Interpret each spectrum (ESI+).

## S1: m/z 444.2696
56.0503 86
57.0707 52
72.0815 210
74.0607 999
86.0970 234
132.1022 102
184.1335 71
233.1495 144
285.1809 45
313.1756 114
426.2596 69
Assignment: Best ion formula, uncertain: C21H38N3O7+. Estimated probability 0.56. tR 163 s.
Assigned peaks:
  56.0503 C3H6N+
  57.0707 C4H9+
  72.0815 C4H10N+
  74.0607 C3H8NO+
  86.0970 C5H12N+
  132.1022 C6H14NO2+
  184.1335 C10H18NO2+
  233.1495 C10H21N2O4+
  285.1809 C14H25N2O4+ (loss of C7H13NO3)

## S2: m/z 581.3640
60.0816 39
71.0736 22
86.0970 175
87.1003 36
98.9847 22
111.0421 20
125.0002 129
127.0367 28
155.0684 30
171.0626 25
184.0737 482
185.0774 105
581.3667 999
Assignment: A weak lead: LPS 22:1, C28H54NO9P, [M+H]+. What was isolated is the M+1 isotope of that ion. Estimated probability 0.60. tR 180 s.

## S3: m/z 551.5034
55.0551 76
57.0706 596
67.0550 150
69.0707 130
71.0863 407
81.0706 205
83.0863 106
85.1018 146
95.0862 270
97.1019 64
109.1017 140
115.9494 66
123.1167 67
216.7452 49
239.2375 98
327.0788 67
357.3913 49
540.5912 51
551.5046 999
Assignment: Best ion formula, uncertain: C35H67O4+. tR 294 s.
Assigned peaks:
  55.0551 C4H7+
  57.0706 C4H9+
  67.0550 C5H7+
  69.0707 C5H9+
  71.0863 C5H11+
  81.0706 C6H9+
  83.0863 C6H11+
  85.1018 C6H13+
  95.0862 C7H11+
  97.1019 C7H13+
  109.1017 C8H13+
  123.1167 C9H15+
  239.2375 C16H31O+
  551.5046 C35H67O4+ (precursor)

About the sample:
Organism: Mus musculus
Acquired on: Q Exactive Plus
Preparation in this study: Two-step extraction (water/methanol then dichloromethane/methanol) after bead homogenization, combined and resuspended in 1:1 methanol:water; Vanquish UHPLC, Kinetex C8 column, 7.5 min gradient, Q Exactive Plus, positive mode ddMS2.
Latitude and longitude as deposited: 35.19 N, 97.44 W
Extract: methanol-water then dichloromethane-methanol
Material: lung tissue
Method: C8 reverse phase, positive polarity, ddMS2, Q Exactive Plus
Health: healthy
Treatment: uninfected control
Data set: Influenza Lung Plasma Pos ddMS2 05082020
